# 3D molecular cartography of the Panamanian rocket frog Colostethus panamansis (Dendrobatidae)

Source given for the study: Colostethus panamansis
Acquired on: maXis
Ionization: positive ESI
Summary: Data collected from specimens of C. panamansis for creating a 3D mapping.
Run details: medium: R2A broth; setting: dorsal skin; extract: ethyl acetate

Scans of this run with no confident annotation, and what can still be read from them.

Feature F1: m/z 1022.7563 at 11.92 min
peak 115.0749 23 C6H11O2+
peak 117.0903 62 C6H13O2+
peak 117.1508 5
peak 118.0982 4
peak 157.1186 6
peak 175.1332 100 C9H19O3+
peak 176.1354 12
peak 215.1674 4
peak 231.1715 4
peak 233.1729 40 C12H25O4+
peak 245.2232 3
peak 273.2095 5
peak 291.2168 29 C15H31O5+
peak 349.2552 10
peak 350.2583 5
peak 407.2979 5
peak 524.3939 4
peak 563.5220 4
peak 565.5196 6
peak 591.5186 4 C34H71O7+
peak 1020.7562 3
peak 1022.7495 50 precursor
Annotation: [M+NH4]+ of C51H104O18, probably CC(O)COC(C)COC(C)COC(C)COC(C)COC(C)COC(C)COC(C)COC(C)COC(C)COC(C)COC(C)COC(C)COC(C)COC(C)COC(C)COC(C)CO.
Chance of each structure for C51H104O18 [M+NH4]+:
71% CC(O)COC(C)COC(C)COC(C)COC(C)COC(C)COC(C)COC(C)COC(C)COC(C)COC(C)COC(C)COC(C)COC(C)COC(C)COC(C)COC(C)CO
29% something else

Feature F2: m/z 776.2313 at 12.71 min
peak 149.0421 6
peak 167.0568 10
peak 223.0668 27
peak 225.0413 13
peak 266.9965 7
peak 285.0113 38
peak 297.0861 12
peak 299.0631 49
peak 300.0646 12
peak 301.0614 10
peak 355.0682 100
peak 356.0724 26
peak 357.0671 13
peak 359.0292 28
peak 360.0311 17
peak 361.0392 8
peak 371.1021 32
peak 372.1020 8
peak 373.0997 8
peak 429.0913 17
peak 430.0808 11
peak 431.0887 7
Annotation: Reads as siloxane background ion.

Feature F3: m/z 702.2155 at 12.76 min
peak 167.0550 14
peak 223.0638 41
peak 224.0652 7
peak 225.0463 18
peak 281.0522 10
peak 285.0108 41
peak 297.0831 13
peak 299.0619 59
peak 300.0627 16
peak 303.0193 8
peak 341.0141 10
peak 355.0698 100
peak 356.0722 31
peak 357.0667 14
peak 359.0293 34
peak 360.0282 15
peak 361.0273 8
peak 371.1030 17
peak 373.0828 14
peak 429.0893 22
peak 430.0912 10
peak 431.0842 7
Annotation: Reads as siloxane background ion.

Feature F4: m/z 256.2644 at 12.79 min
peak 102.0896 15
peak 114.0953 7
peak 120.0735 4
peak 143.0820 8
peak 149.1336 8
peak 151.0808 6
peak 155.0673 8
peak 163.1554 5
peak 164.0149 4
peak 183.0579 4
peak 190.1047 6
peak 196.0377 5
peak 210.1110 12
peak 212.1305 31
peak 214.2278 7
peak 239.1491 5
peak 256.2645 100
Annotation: No annotation.

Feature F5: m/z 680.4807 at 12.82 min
peak 121.0955 3
peak 132.9839 3
peak 383.1318 8
peak 399.1528 3
peak 439.2009 18 C26H32O4P+
peak 440.2078 7
peak 495.2673 88 C30H40O4P+ (C12H27N lost)
peak 496.2651 18 C29H39NO4P+ (C13H28 lost)
peak 497.2621 4
peak 497.2888 5
peak 551.3310 100 C34H48O4P+ (C8H19N lost)
peak 552.3342 28
peak 553.3299 6
peak 607.3926 63 C38H56O4P+ (C4H11N lost)
peak 608.3915 23 C37H55NO4P+ (C5H12 lost)
peak 609.3952 7
peak 663.4506 50 C42H64O4P+ (NH3 lost)
peak 664.4702 12
peak 665.4561 7
peak 677.4518 16
peak 678.4355 11
peak 678.4711 9
Annotation: Best ion formula, uncertain: C42H67NO4P+. Likely class: Organic phosphoric acids and derivatives.

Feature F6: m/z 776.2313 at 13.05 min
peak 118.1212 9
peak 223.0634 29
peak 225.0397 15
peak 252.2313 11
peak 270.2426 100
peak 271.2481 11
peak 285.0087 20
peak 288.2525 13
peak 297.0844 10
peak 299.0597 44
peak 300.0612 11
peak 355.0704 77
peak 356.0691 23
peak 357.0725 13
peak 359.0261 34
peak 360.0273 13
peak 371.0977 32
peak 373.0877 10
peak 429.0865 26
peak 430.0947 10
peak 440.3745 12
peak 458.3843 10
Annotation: Reads as siloxane background ion. A better scan would help confirm this.

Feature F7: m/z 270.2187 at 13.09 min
peak 98.0592 12 C5H8NO+ (C9H20N2O lost)
peak 112.0781 14
peak 126.0946 8
peak 140.1083 29 C8H14NO+ (C6H14N2O lost)
peak 144.0395 6
peak 147.0392 7
peak 163.1097 5
peak 167.0705 5
peak 167.1134 15
peak 168.1031 35 C9H14NO2+ (C5H14N2 lost)
peak 170.1152 5
peak 179.0887 6
peak 195.1412 6
peak 197.1247 12
peak 207.1479 24 C12H19N2O+ (C2H9NO lost)
peak 215.1218 5
peak 224.1250 8
peak 225.1591 100 C12H21N2O2+ (C2H7N lost)
peak 226.1591 39
peak 230.1466 11
peak 241.1430 6
peak 270.2160 14 precursor
Annotation: Best ion formula, uncertain: C14H28N3O2+. A better scan would help confirm this.

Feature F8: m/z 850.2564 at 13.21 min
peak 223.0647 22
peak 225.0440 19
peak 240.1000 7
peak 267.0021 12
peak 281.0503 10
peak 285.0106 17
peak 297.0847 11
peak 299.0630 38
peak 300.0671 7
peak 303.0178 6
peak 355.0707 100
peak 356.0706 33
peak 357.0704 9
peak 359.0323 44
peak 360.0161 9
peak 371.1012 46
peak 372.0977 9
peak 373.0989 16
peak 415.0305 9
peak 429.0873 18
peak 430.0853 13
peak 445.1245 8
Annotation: Reads as siloxane background ion.

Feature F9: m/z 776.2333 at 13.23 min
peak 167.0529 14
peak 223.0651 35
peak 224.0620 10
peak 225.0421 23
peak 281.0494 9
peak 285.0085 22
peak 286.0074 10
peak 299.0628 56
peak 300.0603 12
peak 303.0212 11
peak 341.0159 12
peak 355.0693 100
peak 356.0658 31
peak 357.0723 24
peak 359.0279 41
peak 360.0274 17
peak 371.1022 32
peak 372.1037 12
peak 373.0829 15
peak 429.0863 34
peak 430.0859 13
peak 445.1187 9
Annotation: Reads as siloxane background ion.

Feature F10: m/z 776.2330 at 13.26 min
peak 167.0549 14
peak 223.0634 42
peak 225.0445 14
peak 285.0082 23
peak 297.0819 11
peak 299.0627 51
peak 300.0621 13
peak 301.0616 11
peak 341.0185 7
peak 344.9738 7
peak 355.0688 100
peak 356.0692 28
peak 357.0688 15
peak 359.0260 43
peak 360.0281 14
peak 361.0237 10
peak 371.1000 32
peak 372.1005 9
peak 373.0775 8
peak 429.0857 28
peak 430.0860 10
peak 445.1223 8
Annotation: Reads as siloxane background ion.

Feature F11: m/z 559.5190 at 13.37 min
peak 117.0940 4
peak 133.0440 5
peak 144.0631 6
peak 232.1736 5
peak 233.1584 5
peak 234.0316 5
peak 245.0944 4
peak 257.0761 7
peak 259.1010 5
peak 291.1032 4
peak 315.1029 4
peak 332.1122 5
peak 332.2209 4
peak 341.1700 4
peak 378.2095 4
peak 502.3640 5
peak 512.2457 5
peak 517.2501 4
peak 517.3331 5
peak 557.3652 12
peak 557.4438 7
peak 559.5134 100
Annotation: Best ion formula, uncertain: C34H68N2NaO2+. Another ion of the same compound would help confirm this.

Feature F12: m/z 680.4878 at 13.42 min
peak 173.0938 4
peak 179.0611 4
peak 360.1588 4
peak 439.2081 15 C26H32O4P+
peak 440.2043 4
peak 441.2191 4
peak 495.2696 87 C30H40O4P+ (C12H27N lost)
peak 496.2691 26
peak 497.2772 5 C30H42O4P+ (C12H25N lost)
peak 551.3280 100 C34H48O4P+ (C8H19N lost)
peak 552.3309 28
peak 553.3382 6 C34H50O4P+ (C8H17N lost)
peak 592.2802 4
peak 607.3888 72 C38H56O4P+ (C4H11N lost)
peak 607.5899 4
peak 608.3890 29 C37H55NO4P+ (C5H12 lost)
peak 609.3885 4
peak 623.2939 4
peak 663.4555 42 C42H64O4P+ (NH3 lost)
peak 664.4635 20
peak 677.4479 4
peak 678.4081 6
Annotation: Best ion formula, uncertain: C42H67NO4P+. Likely class: Organic phosphoric acids and derivatives.

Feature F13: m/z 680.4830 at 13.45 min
peak 363.1219 4
peak 383.1378 7 C22H24O4P+
peak 421.1886 3
peak 439.2039 26 C26H32O4P+
peak 440.2091 14
peak 482.1545 5
peak 495.1820 3
peak 495.2646 95 C30H40O4P+ (C12H27N lost)
peak 496.2093 3
peak 496.2709 29
peak 497.2714 8
peak 551.3292 100 C34H48O4P+ (C8H19N lost)
peak 552.3310 39
peak 553.3340 6
peak 607.3930 60 C38H56O4P+ (C4H11N lost)
peak 608.3958 37
peak 609.3926 12
peak 663.4483 40 C42H64O4P+ (NH3 lost)
peak 664.3441 3
peak 664.4594 15
peak 665.4600 3
peak 678.4410 5
Annotation: [M+NH4]+ of C42H63O4P, probably Tris(2,4-di-tert-butylphenyl)phosphate, CC(C)(C)c1ccc(OP(=O)(Oc2ccc(C(C)(C)C)cc2C(C)(C)C)Oc2ccc(C(C)(C)C)cc2C(C)(C)C)c(C(C)(C)C)c1.
Chance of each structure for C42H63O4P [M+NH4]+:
79% Tris(2,4-di-tert-butylphenyl)phosphate, CC(C)(C)c1ccc(OP(=O)(Oc2ccc(C(C)(C)C)cc2C(C)(C)C)Oc2ccc(C(C)(C)C)cc2C(C)(C)C)c(C(C)(C)C)c1
21% something else

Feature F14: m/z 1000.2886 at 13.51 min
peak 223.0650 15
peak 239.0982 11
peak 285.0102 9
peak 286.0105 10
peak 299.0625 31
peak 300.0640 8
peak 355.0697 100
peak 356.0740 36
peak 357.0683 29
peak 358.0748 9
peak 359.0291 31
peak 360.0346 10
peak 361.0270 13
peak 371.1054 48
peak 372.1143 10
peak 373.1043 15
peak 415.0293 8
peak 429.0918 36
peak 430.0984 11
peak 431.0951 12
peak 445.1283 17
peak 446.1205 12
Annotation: Reads as siloxane background ion.

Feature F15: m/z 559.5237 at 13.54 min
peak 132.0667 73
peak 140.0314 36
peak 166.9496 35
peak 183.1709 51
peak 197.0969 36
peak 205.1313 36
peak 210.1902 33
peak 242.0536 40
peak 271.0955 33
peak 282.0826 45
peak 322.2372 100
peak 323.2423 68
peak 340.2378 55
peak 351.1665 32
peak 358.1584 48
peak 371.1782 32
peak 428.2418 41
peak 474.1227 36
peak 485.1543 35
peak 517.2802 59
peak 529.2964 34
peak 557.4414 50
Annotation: Composition C34H68N2NaO2+; not identified further. Another ion of the same compound would help confirm this.

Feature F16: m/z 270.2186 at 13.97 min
peak 98.0610 5 C5H8NO+ (C9H20N2O lost)
peak 122.0951 5 C8H12N+ (C6H16N2O2 lost)
peak 124.0730 6
peak 126.0939 6
peak 126.1085 7
peak 140.1048 19
peak 140.1329 5
peak 151.1201 5
peak 167.1112 18
peak 168.1028 42 C9H14NO2+ (C5H14N2 lost)
peak 169.0827 7
peak 169.1050 6
peak 183.1167 5
peak 207.1452 5
peak 224.1269 10
peak 225.1585 100 C12H21N2O2+ (C2H7N lost)
peak 226.1439 42
peak 230.1382 7
peak 233.1633 5
peak 243.1880 5
peak 253.1696 7
peak 270.2167 15 precursor
Annotation: Ion C14H28N3O2+, likely [M+H]+ of C14H27N3O2; structure open. A better scan would help confirm this.

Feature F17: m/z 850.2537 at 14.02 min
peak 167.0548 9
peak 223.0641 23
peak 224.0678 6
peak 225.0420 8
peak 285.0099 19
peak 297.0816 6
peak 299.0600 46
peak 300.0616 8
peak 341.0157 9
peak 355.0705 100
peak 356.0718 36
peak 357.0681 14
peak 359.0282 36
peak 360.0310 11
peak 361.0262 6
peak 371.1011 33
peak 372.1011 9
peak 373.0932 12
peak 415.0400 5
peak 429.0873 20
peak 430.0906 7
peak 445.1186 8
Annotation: Reads as siloxane background ion.

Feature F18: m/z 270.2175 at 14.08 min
peak 98.0616 21 C5H8NO+ (C9H20N2O lost)
peak 124.0832 8
peak 126.0948 10
peak 130.0659 12 C9H8N+ (C5H20N2O2 lost)
peak 140.1054 18 C8H14NO+ (C6H14N2O lost)
peak 146.1026 8
peak 167.1147 13
peak 168.1037 61 C9H14NO2+ (C5H14N2 lost)
peak 169.0838 40
peak 189.1211 8
peak 190.0956 9
peak 195.1366 8
peak 197.1185 9
peak 207.1507 21 C12H19N2O+ (C2H9NO lost)
peak 224.1358 9
peak 225.0877 9
peak 225.1609 100 C12H21N2O2+ (C2H7N lost)
peak 226.1421 29
peak 226.1597 50
peak 227.1444 8
peak 230.1458 16
peak 270.2154 27 precursor
Annotation: Best ion formula, uncertain: C14H28N3O2+.

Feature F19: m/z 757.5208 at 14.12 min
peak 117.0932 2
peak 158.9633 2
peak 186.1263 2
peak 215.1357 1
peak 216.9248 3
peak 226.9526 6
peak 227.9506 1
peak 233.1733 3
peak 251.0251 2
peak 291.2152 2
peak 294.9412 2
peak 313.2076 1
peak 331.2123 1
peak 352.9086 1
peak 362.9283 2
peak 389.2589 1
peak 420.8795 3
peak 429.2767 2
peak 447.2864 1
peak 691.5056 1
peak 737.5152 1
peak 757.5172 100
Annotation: Precursor loses HF to 737.5152.

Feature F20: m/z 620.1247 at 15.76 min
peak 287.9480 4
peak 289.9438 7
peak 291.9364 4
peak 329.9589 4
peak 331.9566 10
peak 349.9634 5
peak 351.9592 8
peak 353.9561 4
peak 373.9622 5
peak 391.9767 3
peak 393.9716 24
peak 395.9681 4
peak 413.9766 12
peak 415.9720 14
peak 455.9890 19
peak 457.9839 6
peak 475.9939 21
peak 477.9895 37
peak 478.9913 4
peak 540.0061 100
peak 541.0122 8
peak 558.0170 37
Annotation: Reads as inorganic or metal-containing ion.

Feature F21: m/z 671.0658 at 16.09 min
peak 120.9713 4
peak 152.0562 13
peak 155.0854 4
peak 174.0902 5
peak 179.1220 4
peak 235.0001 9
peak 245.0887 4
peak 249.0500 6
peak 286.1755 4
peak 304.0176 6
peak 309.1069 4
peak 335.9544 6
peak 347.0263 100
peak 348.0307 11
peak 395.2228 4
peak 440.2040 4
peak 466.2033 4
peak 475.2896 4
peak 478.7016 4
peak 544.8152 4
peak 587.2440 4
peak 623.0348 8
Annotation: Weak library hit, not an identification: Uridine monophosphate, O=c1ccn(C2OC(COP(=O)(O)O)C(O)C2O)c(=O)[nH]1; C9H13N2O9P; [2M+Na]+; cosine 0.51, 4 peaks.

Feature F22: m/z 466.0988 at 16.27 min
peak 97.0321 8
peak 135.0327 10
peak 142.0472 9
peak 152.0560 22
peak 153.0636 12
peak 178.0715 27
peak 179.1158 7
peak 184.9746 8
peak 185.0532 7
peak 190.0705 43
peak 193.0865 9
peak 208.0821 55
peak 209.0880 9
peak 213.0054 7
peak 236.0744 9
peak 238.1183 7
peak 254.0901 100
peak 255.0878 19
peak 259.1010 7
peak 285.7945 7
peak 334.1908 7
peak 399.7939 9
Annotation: Best ion formula, uncertain: C14H21N5O11P+. A better scan would help confirm this.
Chance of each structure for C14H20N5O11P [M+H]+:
13% O=C(O)C(CCO)Nc1nc2c(ncn2C2OC(COP(=O)(O)O)C(O)C2O)c(=O)[nH]1
4% CC(Nc1nc2c(ncn2C2OC(COP(=O)(O)O)C(O)C2O)c(=O)[nH]1)C(O)C(=O)O (in silico)
83% something else
